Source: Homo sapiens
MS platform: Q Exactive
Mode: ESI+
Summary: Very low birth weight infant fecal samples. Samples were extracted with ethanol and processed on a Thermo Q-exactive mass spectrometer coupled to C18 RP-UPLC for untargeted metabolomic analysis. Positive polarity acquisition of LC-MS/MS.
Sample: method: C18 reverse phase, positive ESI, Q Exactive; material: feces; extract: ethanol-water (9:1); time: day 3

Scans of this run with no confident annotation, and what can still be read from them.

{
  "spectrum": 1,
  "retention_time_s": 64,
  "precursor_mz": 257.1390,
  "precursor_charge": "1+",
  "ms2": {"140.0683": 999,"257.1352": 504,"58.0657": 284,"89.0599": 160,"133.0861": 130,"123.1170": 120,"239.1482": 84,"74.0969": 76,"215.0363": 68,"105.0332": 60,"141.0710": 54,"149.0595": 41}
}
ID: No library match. No confident formula. Small ions: 123.1170 C9H15+, 89.0599 C4H9O2+, 74.0969 C4H12N+, 58.0657 C3H8N+. Commonly read as 89.0599 (polyethylene glycol unit), though other structures fit.

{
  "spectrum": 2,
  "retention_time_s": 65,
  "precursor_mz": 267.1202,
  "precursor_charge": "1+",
  "ms2": {"267.1199": [999, "precursor"],"73.0288": [306, "C3H5O2+"],"89.0599": [270, "C4H9O2+"],"133.0862": [140, "C6H13O3+"],"182.0260": 91,"99.0441": [83, "C5H7O2+"],"136.0619": 35,"125.0962": [28, "C8H13O+"],"95.0852": [27, "C7H11+"],"163.0755": [27, "C10H11O2+"],"195.1228": [26, "C8H19O5+ loss of C4HNa"],"239.1485": 23,"143.1066": [22, "C8H15O2+"],"105.0333": [20, "C7H5O+"],"69.0702": [20, "C5H9+"],"81.0700": [20, "C6H9+"],"183.1003": [19, "C8H16NaO3+ loss of C4H4O2"],"121.1010": [19, "C9H13+"],"152.0723": 18,"249.1070": 18,"67.0543": [17, "C5H7+"],"71.0497": [17, "C4H7O+"],"87.0439": [17, "C4H7O2+"],"176.0123": 16,"118.0895": 15,"77.9784": 15,"98.9840": 15,"151.8725": 15}
}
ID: Ion formula probably C12H20NaO5+. This scan alone may not settle the call.

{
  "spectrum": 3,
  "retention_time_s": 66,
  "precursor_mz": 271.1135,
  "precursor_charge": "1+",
  "ms2": {"271.1152": [999, "precursor"],"87.0443": [391, "C4H7O2+"],"131.0702": [106, "C6H11O3+"],"183.1133": 94,"103.0391": [89, "C4H7O3+"],"219.1230": [88, "C10H19O5+ loss of CHNaO"],"192.9106": 69,"253.1551": 39,"229.1188": 34,"84.9600": 30,"235.1453": 29,"84.0446": 25,"248.9008": 24,"72.0809": 23,"89.0599": [23, "C4H9O2+"],"149.0126": 21,"178.0107": 21,"95.0857": [20, "C7H11+"],"107.0863": [20, "C8H11+"],"193.0850": [19, "C9H14NaO3+ loss of C2H6O3"],"220.9051": 18,"67.0546": [17, "C5H7+"],"83.9287": 16,"59.0496": [16, "C3H7O+"]}
}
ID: Ion formula probably C11H20NaO6+. This scan alone may not settle the call.

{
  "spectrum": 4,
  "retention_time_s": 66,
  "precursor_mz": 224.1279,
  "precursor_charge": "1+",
  "ms2": {"224.1284": [999, "precursor"],"183.0995": 998,"73.0288": [696, "C3H5O2+"],"165.0548": [485, "C9H9O3+ loss of C3H9N"],"207.0988": 410,"89.0597": 332,"99.0442": [312, "C5H7O2+"],"93.0700": [268, "C7H9+"],"155.9748": 263,"200.9720": 234,"121.0649": [220, "C8H9O+"],"113.9637": 175,"105.0337": [172, "C7H5O+"],"58.0657": 162,"207.1388": 131,"141.9588": 128,"178.0864": [126, "C10H12NO2+ loss of C2H6O"],"79.0546": [125, "C6H7+"],"133.0859": 112,"107.0857": [103, "C8H11+"],"177.9568": 91,"119.0494": [90, "C8H7O+"],"184.1030": 90,"195.1224": 85,"165.0904": [81, "C10H13O2+ loss of C2H5NO"],"95.0856": [81, "C7H11+"],"81.0700": [53, "C6H9+"],"149.0123": 48}
}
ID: Ion formula probably C12H18NO3+.

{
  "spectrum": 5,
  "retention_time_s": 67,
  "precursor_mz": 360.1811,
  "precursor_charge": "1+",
  "ms2": {"163.0756": [999, "C10H11O2+"],"105.0336": [359, "C7H5O+"],"149.0599": [125, "C9H9O2+"],"164.0787": 102,"199.0604": [86, "C9H11O5+"],"140.0469": 57,"155.0704": [55, "C8H11O3+"]}
}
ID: Tentatively Di(propylene glycol) dibenzoate, CC(COCC(C)OC(=O)c1ccccc1)OC(=O)c1ccccc1 (C20H22O5, [M+NH4]+).
Structure candidates for C20H22O5 [M+NH4]+, most likely first: Di(propylene glycol) dibenzoate, CC(COCC(C)OC(=O)c1ccccc1)OC(=O)c1ccccc1 0.61; 2-(2-benzoyloxypropoxy)propyl benzoate, CC(COC(=O)c1ccccc1)OCC(C)OC(=O)c1ccccc1 0.14; 2-(1-benzoyloxypropan-2-yloxy)propyl benzoate, CC(COC(=O)c1ccccc1)OC(C)COC(=O)c1ccccc1 0.06; 3-(3-benzoyloxypropoxy)propyl benzoate, O=C(OCCCOCCCOC(=O)c1ccccc1)c1ccccc1 0.04; other 0.15

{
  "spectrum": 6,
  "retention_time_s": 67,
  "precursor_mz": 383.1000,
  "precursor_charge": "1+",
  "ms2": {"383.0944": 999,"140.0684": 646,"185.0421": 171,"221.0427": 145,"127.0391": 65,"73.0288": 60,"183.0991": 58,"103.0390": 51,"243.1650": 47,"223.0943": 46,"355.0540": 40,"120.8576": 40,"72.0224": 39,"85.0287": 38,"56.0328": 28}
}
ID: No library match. No confident formula. Small ions: 103.0390 C4H7O3+, 85.0287 C4H5O2+, 73.0288 C3H5O2+.

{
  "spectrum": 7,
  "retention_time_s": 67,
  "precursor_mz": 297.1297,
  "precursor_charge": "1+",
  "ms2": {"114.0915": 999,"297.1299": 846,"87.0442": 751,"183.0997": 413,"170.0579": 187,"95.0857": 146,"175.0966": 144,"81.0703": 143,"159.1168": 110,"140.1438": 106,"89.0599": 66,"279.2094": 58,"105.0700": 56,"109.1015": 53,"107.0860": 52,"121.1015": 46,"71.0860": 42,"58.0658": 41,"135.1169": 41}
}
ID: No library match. No confident formula. Small ions: 159.1168 C12H15+, 109.1015 C8H13+, 107.0860 C8H11+, 105.0700 C8H9+, 95.0857 C7H11+, 89.0599 C4H9O2+, 87.0442 C4H7O2+, 81.0703 C6H9+.

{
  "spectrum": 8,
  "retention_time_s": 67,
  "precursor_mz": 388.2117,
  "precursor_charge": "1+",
  "ms2": {"140.0683": 999,"89.0599": 635,"133.0862": 376,"163.0757": [278, "C10H11O2+"],"74.0968": [235, "C4H12N+"],"177.1130": 90,"371.2293": 52,"141.0720": 47,"105.0335": [42, "C7H5O+"],"202.2212": 42}
}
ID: Ion C22H30NO5+, likely [M+H]+ of C22H29NO5; structure open. This scan alone may not settle the call.
Structure candidates for C22H29NO5 [M+H]+, most likely first: CCOC(=O)c1cc(C(C)(C)C)oc1CNC(=O)c1c(C)oc2c1CCCC2 0.32; other 0.68

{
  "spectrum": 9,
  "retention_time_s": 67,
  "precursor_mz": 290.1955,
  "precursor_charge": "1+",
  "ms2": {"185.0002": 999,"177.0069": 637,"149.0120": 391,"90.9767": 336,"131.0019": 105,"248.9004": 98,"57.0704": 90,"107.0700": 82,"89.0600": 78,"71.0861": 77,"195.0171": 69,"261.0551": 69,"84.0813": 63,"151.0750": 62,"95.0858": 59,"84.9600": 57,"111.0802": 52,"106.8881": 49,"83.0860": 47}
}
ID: Ion formula probably C14H28NO5+. This scan alone may not settle the call. Some main peaks are unassigned, so the spectrum may be mixed.

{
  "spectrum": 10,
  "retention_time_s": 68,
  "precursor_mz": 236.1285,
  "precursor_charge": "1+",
  "ms2": {"132.0810": [999, "C9H10N+"],"190.1228": [870, "C12H16NO+ loss of CH2O2"],"178.0865": [561, "C10H12NO2+ (piece *CNC(Cc1ccccc1)C(=O)O)"],"236.1286": [416, "precursor"],"87.0443": [298, "C4H7O2+"],"177.0069": 169,"155.1069": [127, "C9H15O2+ loss of C4H3NO"],"119.0731": [125, "C8H9N+•"],"213.9230": 114,"191.1261": 112,"149.0122": 105,"105.0335": [103, "C7H5O+"],"179.1069": [92, "C11H15O2+ loss of C2H3NO"],"173.1167": 79,"57.0704": [78, "C4H9+"],"133.0845": 77,"179.0900": 68,"90.9767": 68,"163.0754": [41, "C10H11O2+ loss of C3H7NO"],"172.1121": [40, "C12H14N+ loss of CH2O2 + H2O"]}
}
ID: Likely 2-(3-oxobutylamino)-3-phenylpropanoic acid, CC(=O)CCNC(Cc1ccccc1)C(=O)O (C13H17NO3, [M+H]+). Class: Carboxylic acids and derivatives.
Structure candidates for C13H17NO3 [M+H]+, most likely first: 2-(3-oxobutylamino)-3-phenylpropanoic acid, CC(=O)CCNC(Cc1ccccc1)C(=O)O 0.71; 2-amino-3-[4-(3-oxobutyl)phenyl]propanoic acid, CC(=O)CCc1ccc(CC(N)C(=O)O)cc1 0.04; other 0.25

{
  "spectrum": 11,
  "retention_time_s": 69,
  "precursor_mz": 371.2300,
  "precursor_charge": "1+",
  "ms2": {"89.0599": [999, "C4H9O2+"],"133.0862": [611, "C6H13O3+"],"140.0683": 507,"91.0576": 250,"327.2024": [138, "C14H31O8+ loss of C2H4O"],"73.0287": [120, "C3H5O2+"],"285.0092": 107,"87.0444": [92, "C4H7O2+"],"177.1121": [86, "C8H17O4+"],"114.0914": 54,"355.0701": 53,"134.0891": 47,"73.0472": 41}
}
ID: Tentatively Octaethylene glycol, OCCOCCOCCOCCOCCOCCOCCOCCO (C16H34O9, [M+H]+). Class: Organooxygen compounds.
Structure candidates for C16H34O9 [M+H]+, most likely first: Octaethylene glycol, OCCOCCOCCOCCOCCOCCOCCOCCO 0.51; other 0.49

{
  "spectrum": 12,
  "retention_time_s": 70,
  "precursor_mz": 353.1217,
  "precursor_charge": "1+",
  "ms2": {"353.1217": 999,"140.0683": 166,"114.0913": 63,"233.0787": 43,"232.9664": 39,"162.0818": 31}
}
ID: Ion formula probably C15H22NaO8+. This scan alone may not settle the call.

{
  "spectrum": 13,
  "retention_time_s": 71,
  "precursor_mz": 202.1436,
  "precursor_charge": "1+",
  "ms2": {"167.0705": 999,"185.0809": 499,"149.0600": 331,"99.0442": [257, "C5H7O2+"],"111.0440": [206, "C6H7O2+ loss of C4H13NO"],"125.0597": [199, "C7H9O2+ loss of C3H11NO"],"121.0648": [179, "C8H9O+ loss of C2H11NO2"],"123.0806": [175, "C8H11O+ loss of C2H9NO2"],"139.0756": [173, "C8H11O2+ loss of C2H9NO"],"95.0856": [154, "C7H11+"],"97.0651": [154, "C6H9O+"],"165.0918": 151,"101.0598": [151, "C5H9O2+"],"81.0702": [149, "C6H9+"],"95.0494": [149, "C6H7O+"],"93.0699": [140, "C7H9+"],"83.0492": [132, "C5H7O+"],"142.0503": 131,"161.0965": 122,"160.0603": 120,"114.0552": 120,"183.1020": 120,"113.0596": [111, "C6H9O2+ loss of C4H11NO"],"137.0963": [107, "C9H13O+ loss of CH7NO2"],"85.0649": [105, "C5H9O+"],"128.9510": 104,"131.9747": 71,"137.0598": 70}
}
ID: Ion C10H20NO3+, likely [M+NH4]+ of C10H16O3; structure open.

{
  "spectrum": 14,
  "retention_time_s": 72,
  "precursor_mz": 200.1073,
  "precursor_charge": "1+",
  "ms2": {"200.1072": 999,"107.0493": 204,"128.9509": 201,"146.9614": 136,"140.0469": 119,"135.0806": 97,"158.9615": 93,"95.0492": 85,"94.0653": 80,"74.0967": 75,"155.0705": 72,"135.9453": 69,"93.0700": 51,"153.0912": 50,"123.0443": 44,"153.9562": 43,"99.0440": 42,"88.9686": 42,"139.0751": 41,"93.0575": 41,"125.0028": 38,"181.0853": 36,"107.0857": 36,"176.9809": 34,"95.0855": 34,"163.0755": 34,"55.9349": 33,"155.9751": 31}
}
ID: Ion C13H14NO+, likely [M+H]+ of C13H13NO; structure open.

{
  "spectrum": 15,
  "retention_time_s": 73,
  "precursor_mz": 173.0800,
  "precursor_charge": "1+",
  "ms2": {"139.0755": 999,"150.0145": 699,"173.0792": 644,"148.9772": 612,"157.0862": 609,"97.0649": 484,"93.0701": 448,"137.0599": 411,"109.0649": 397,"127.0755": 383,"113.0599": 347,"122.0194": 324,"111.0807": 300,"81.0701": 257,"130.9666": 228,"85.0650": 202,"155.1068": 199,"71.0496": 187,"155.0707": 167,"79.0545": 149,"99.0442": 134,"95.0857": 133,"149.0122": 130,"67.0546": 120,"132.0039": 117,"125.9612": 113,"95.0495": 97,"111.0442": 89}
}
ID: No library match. No confident formula. Precursor loses 2 H2O to 137.0599, CH2O2 to 127.0755, C2H4O2 to 113.0599, CH2O2 + H2O to 109.0649. Small ions: 155.0707 C8H11O3+, 111.0807 C7H11O+, 95.0857 C7H11+, 95.0495 C6H7O+, 93.0701 C7H9+, 81.0701 C6H9+, 79.0545 C6H7+, 71.0496 C4H7O+, 67.0546 C5H7+.

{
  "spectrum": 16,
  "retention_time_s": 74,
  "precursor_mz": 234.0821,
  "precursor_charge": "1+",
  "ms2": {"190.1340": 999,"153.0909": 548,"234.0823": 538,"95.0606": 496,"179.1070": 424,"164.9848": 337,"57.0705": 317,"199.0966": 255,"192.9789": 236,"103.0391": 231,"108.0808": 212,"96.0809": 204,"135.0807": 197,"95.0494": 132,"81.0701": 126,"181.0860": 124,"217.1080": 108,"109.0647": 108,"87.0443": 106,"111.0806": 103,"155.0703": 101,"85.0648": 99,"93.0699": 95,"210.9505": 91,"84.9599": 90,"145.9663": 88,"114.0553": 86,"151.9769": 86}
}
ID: Ion formula probably C11H14NaO4+. What was isolated is the M+1 isotope of that ion.

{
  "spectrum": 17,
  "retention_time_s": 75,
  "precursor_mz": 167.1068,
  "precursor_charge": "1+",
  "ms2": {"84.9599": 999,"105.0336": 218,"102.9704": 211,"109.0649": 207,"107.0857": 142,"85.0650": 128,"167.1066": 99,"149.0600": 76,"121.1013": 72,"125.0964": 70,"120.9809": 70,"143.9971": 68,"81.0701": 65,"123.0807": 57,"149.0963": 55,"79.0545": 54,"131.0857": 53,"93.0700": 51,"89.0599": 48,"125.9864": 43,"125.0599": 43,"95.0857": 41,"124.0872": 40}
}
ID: Ion C10H15O2+, likely [M+H]+ of C10H14O2; structure open. Some main peaks are unassigned, so the spectrum may be mixed.

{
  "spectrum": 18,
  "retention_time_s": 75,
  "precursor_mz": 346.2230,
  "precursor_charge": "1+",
  "ms2": {"102.0914": [999, "C5H12NO+"],"346.2227": [428, "precursor"],"149.0604": [206, "C9H9O2+"],"123.1175": [156, "C9H15+"],"89.0605": [140, "C4H9O2+"],"105.0339": [50, "C7H5O+"],"165.0829": 41}
}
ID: Ion formula probably C17H32NO6+.

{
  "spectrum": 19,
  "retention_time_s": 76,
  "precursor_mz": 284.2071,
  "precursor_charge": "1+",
  "ms2": {"89.0599": [999, "C4H9O2+"],"239.1492": [875, "C10H23O6+ loss of C2H7N"],"133.0860": [639, "C6H13O3+"],"177.1124": 102,"240.1528": 94,"151.0968": [55, "C6H15O4+"],"73.0287": [55, "C3H5O2+"],"134.0897": 53,"90.0632": 45}
}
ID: Tentatively 3,6,9,12,15-Pentaoxaheptadecan-1-ol, CCOCCOCCOCCOCCOCCO (C12H26O6, [M+NH4]+).
Structure candidates for C12H26O6 [M+NH4]+, most likely first: 3,6,9,12,15-Pentaoxaheptadecan-1-ol, CCOCCOCCOCCOCCOCCO 0.55; other 0.45
